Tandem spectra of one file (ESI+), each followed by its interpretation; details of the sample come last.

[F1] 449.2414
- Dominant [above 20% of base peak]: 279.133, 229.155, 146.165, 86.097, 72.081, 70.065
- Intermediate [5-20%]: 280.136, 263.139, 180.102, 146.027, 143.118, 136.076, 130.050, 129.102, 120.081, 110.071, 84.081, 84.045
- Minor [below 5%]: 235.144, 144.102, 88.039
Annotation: Tentative composition C22H33N4O6+. Confidence 0.56. Elutes at 2.2 min.
Peak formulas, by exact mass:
70.065: C4H8N+
72.081: C4H10N+
84.045: C4H6NO+
84.081: C5H10N+
86.097: C5H12N+
88.039: C3H6NO2+
110.071: C5H8N3+
120.081: C8H10N+
129.102: C6H13N2O+
130.050: C5H8NO3+
136.076: C8H10NO+
143.118: C7H15N2O+
144.102: C7H14NO2+
146.165: C7H20N3+
180.102: C10H14NO2+
229.155: C11H21N2O3+
235.144: C13H19N2O2+
263.139: C14H19N2O3+
279.133: C14H19N2O4+

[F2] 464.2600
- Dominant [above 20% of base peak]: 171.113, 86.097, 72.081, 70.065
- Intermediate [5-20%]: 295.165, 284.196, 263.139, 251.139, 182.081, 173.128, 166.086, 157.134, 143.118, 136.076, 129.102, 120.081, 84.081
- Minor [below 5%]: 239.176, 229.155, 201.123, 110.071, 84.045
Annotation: By mass alone: 157.134 C8H17N2O+, 120.081 C8H10N+, 86.097 C5H12N+, 84.081 C5H10N+, 72.081 C4H10N+, 70.065 C4H8N+. Often a marker: 86.097 (leucine or isoleucine immonium), 70.065 (proline immonium); isomers are possible. Elutes at 2.3 min.

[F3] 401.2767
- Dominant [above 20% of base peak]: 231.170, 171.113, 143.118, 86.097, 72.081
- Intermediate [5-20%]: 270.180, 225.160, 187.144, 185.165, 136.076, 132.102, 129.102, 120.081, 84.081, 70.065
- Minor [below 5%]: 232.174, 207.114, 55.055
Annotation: Tentatively CCC(C)C(NC(=O)C(NC(=O)C(C)NC(=O)C(N)C(C)C)C(C)C)C(=O)O or a related isomer (C19H36N4O5, [M+H]+). Confidence 0.51. Elutes at 2.3 min.
Peak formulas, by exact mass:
55.055: C4H7+
70.065: C4H8N+
72.081: C4H10N+
84.081: C5H10N+
86.097: C5H12N+
120.081: C8H10N+
129.102: C6H13N2O+
132.102: C6H14NO2+
136.076: C8H10NO+
143.118: C7H15N2O+
171.113: C8H15N2O2+
185.165: C10H21N2O+
187.144: C9H19N2O2+
207.114: C11H15N2O2+
225.160: C12H21N2O2+
231.170: C11H23N2O3+
270.180: C13H24N3O3+

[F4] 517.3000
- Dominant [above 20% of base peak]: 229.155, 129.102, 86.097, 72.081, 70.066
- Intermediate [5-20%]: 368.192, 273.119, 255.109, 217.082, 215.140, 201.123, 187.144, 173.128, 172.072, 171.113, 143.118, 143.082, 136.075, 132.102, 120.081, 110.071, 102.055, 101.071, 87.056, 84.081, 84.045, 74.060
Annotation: By mass alone: 120.081 C8H10N+, 102.055 C4H8NO2+, 101.071 C4H9N2O+, 87.056 C3H7N2O+, 86.097 C5H12N+, 84.081 C5H10N+, 84.045 C4H6NO+, 74.060 C3H8NO+, 72.081 C4H10N+, 70.066 C4H8N+. Often a marker: 86.097 (leucine or isoleucine immonium), 84.081 (lysine or pipecolate immonium), 70.066 (proline immonium); isomers are possible. Elutes at 2.3 min.

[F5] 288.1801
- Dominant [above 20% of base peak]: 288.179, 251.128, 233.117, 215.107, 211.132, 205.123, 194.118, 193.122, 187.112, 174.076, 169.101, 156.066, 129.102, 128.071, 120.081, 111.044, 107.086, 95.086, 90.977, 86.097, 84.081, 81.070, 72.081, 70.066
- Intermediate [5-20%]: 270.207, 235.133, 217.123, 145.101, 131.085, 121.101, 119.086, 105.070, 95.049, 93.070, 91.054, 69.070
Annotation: Tentative composition C14H26NO5+. Confidence 0.54. Elutes at 2.3 min.
Peak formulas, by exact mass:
69.070: C5H9+
70.066: C4H8N+
72.081: C4H10N+
81.070: C6H9+
84.081: C5H10N+
86.097: C5H12N+
91.054: C7H7+
93.070: C7H9+
95.049: C6H7O+
95.086: C7H11+
105.070: C8H9+
107.086: C8H11+
111.044: C6H7O2+
119.086: C9H11+
120.081: C8H10N+
121.101: C9H13+
128.071: C6H10NO2+
131.085: C10H11+
145.101: C11H13+
156.066: C7H10NO3+
169.101: C13H13+
174.076: C7H12NO4+
187.112: C13H15O+
193.122: C12H17O2+ (loss of C2H9NO3)
194.118: C11H16NO2+ (loss of C3H10O3)
205.123: C13H17O2+ (loss of CH9NO3)
211.132: C12H19O3+ (loss of C2H7NO2)
217.123: C14H17O2+ (loss of H9NO3)
235.133: C14H19O3+ (loss of 2 H2O + NH3)
288.179: precursor

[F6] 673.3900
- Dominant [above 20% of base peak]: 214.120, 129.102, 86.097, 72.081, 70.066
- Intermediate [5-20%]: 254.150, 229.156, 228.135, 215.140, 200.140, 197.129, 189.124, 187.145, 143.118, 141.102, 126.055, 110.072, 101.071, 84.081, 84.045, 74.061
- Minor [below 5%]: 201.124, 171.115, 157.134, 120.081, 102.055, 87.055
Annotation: By mass alone: 101.071 C4H9N2O+, 86.097 C5H12N+, 84.081 C5H10N+, 84.045 C4H6NO+, 74.061 C3H8NO+, 72.081 C4H10N+, 70.066 C4H8N+. Often a marker: 86.097 (leucine or isoleucine immonium), 84.045 (glutamate or glutamine fragment), 70.066 (proline immonium); isomers are possible. Elutes at 2.3 min.

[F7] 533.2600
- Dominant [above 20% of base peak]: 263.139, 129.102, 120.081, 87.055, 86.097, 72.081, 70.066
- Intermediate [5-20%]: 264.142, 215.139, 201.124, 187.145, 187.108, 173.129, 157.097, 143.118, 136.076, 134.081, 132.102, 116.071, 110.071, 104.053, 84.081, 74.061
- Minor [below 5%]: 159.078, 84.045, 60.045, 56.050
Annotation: By mass alone: 134.081 C5H12NO3+, 120.081 C8H10N+, 116.071 C5H10NO2+, 87.055 C3H7N2O+, 86.097 C5H12N+, 84.081 C5H10N+, 74.061 C3H8NO+, 72.081 C4H10N+, 70.066 C4H8N+. Often a marker: 120.081 (phenylalanine immonium), 86.097 (leucine or isoleucine immonium), 70.066 (proline immonium); isomers are possible. Elutes at 2.3 min.

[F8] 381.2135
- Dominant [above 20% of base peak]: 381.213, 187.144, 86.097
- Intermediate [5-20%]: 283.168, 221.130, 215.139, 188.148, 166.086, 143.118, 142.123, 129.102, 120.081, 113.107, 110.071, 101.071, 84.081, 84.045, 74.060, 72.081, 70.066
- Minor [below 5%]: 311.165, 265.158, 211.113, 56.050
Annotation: Candidate ion formulas, none certain: C18H29N4O5+, score 0.51. The first would be C18H28N4O5 as [M+H]+. If C18H29N4O5+: main product ions: 221.130 C12H17N2O2+, 215.139 C10H19N2O3+, 211.113 C15H15O+, 187.144 C9H19N2O2+, 166.086 C9H12NO2+, 143.118 C7H15N2O+, 142.123 C8H16NO+, 129.102 C6H13N2O+, 120.081 C8H10N+, 113.107 C6H13N2+, 110.071 C5H8N3+, 101.071 C4H9N2O+, 86.097 C5H12N+, 84.081 C5H10N+, 84.045 C4H6NO+, 74.060 C3H8NO+, 72.081 C4H10N+, 70.066 C4H8N+, 56.050 C3H6N+. Elutes at 2.3 min.

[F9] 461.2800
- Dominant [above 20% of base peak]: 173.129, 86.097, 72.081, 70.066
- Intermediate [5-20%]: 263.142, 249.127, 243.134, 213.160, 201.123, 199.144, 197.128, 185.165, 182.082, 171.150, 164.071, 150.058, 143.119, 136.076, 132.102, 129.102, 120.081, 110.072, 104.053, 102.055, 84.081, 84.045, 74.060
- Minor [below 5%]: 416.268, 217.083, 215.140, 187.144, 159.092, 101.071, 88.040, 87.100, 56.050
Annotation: C21H41N4O5S+; most likely C21H40N4O5S as [M+H]+. No structure assigned. Confidence 0.90. Elutes at 2.4 min.
Peak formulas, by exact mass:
56.050: C3H6N+
70.066: C4H8N+
72.081: C4H10N+
74.060: C3H8NO+
84.045: C4H6NO+
84.081: C5H10N+
86.097: C5H12N+
88.040: C3H6NO2+
101.071: C4H9N2O+
102.055: C4H8NO2+
104.053: C4H10NS+
110.072: C5H8N3+
120.081: C8H10N+
129.102: C6H13N2O+
132.102: C6H14NO2+
136.076: C8H10NO+
143.119: C7H15N2O+
150.058: C5H12NO2S+
159.092: C10H11N2+
164.071: C9H10NO2+
171.150: C9H19N2O+
173.129: C8H17N2O2+
182.082: C9H12NO3+
185.165: C10H21N2O+
187.144: C9H19N2O2+
197.128: C10H17N2O2+
199.144: C10H19N2O2+
201.123: C9H17N2O3+
213.160: C11H21N2O2+
215.140: C10H19N2O3+
217.083: C8H13N2O5+
243.134: C11H19N2O4+
263.142: C11H23N2O3S+

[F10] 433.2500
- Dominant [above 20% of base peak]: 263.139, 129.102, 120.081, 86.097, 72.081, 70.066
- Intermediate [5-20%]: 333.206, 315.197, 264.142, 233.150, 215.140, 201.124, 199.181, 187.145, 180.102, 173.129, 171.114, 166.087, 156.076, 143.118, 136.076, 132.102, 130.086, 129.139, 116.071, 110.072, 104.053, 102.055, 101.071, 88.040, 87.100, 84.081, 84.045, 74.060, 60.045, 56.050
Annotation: By mass alone: 156.076 C6H10N3O2+, 129.139 C7H17N2+, 120.081 C8H10N+, 116.071 C5H10NO2+, 102.055 C4H8NO2+, 101.071 C4H9N2O+, 88.040 C3H6NO2+, 86.097 C5H12N+, 84.081 C5H10N+, 84.045 C4H6NO+, 74.060 C3H8NO+, 72.081 C4H10N+, 70.066 C4H8N+, 60.045 C2H6NO+, 56.050 C3H6N+. Often a marker: 120.081 (phenylalanine immonium), 86.097 (leucine or isoleucine immonium), 84.081 (lysine or pipecolate immonium); isomers are possible. Candidate ion formulas, none certain: C27H33N2O3+, score 0.09. Elutes at 2.4 min.

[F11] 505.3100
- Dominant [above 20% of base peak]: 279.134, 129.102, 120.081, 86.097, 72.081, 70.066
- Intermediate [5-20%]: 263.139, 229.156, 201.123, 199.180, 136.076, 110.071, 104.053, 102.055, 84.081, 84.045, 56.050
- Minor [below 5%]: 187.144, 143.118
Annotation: By mass alone: 120.081 C8H10N+, 102.055 C4H8NO2+, 86.097 C5H12N+, 84.081 C5H10N+, 84.045 C4H6NO+, 72.081 C4H10N+, 70.066 C4H8N+, 56.050 C3H6N+. Often a marker: 120.081 (phenylalanine immonium), 86.097 (leucine or isoleucine immonium), 84.081 (lysine or pipecolate immonium); isomers are possible. Candidate ion formulas, none certain: C28H45N2O4S+, score 0.32. Elutes at 2.4 min.

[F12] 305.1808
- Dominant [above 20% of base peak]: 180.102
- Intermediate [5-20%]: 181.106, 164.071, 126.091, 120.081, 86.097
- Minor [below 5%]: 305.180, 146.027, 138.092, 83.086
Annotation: By mass alone: 120.081 C8H10N+, 86.097 C5H12N+. Elutes at 2.4 min.

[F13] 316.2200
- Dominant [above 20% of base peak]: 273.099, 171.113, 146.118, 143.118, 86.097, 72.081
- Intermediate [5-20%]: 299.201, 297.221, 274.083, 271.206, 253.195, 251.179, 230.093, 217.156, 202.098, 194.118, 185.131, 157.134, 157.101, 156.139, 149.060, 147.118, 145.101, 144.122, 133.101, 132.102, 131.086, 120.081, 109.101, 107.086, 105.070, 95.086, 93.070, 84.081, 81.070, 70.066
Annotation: By mass alone: 109.101 C8H13+, 107.086 C8H11+, 105.070 C8H9+, 95.086 C7H11+, 93.070 C7H9+, 86.097 C5H12N+, 84.081 C5H10N+, 81.070 C6H9+, 72.081 C4H10N+, 70.066 C4H8N+. Often a marker: 86.097 (leucine or isoleucine immonium), 70.066 (proline immonium); isomers are possible. Elutes at 2.4 min.

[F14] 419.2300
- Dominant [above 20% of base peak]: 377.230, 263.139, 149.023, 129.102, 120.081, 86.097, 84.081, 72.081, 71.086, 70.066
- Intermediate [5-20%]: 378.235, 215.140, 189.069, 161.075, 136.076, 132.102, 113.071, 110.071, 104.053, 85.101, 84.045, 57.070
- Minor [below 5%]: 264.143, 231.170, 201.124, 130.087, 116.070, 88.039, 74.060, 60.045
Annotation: Tentative composition C21H31N4O5+. Confidence 0.52. Elutes at 2.4 min.
Peak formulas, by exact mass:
57.070: C4H9+
60.045: C2H6NO+
70.066: C4H8N+
71.086: C5H11+
72.081: C4H10N+
74.060: C3H8NO+
84.045: C4H6NO+
84.081: C5H10N+
85.101: C6H13+
86.097: C5H12N+
88.039: C3H6NO2+
110.071: C5H8N3+
113.071: C5H9N2O+
116.070: C5H10NO2+
120.081: C8H10N+
129.102: C6H13N2O+
130.087: C6H12NO2+
132.102: C6H14NO2+
136.076: C8H10NO+
149.023: C8H5O3+
189.069: C15H9+
201.124: C9H17N2O3+
215.140: C10H19N2O3+
231.170: C11H23N2O3+
263.139: C14H19N2O3+
377.230: C20H31N3O4+•

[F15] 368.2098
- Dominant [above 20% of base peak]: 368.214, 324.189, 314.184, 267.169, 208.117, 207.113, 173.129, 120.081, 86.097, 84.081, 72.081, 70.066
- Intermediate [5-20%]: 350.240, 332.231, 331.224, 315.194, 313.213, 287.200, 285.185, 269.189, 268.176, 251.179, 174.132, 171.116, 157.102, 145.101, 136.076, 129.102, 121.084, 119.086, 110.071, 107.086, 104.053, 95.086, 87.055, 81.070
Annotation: By mass alone: 171.116 C13H15+, 157.102 C12H13+, 145.101 C11H13+, 120.081 C8H10N+, 119.086 C9H11+, 107.086 C8H11+, 95.086 C7H11+, 87.055 C3H7N2O+, 86.097 C5H12N+, 84.081 C5H10N+, 81.070 C6H9+, 72.081 C4H10N+, 70.066 C4H8N+. Often a marker: 120.081 (phenylalanine immonium), 86.097 (leucine or isoleucine immonium), 84.081 (lysine or pipecolate immonium); isomers are possible. Elutes at 2.4 min.

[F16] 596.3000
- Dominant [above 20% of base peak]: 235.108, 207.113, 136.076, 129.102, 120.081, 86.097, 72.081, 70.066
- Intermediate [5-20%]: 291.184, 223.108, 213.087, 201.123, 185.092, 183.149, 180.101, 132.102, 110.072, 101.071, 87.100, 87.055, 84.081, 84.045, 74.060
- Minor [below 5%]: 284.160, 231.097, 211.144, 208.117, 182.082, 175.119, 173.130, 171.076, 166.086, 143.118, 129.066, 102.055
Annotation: By mass alone: 120.081 C8H10N+, 101.071 C4H9N2O+, 87.055 C3H7N2O+, 86.097 C5H12N+, 84.081 C5H10N+, 84.045 C4H6NO+, 74.060 C3H8NO+, 72.081 C4H10N+, 70.066 C4H8N+. Often a marker: 120.081 (phenylalanine immonium), 86.097 (leucine or isoleucine immonium), 84.081 (lysine or pipecolate immonium); isomers are possible. Elutes at 2.4 min.

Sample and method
Species: Rattus norvegicus
MS platform: Q Exactive
Study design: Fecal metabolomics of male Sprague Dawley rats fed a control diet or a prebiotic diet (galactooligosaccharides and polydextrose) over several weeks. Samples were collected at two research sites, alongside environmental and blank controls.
Material: feces
Dataset: ONR RatStudy
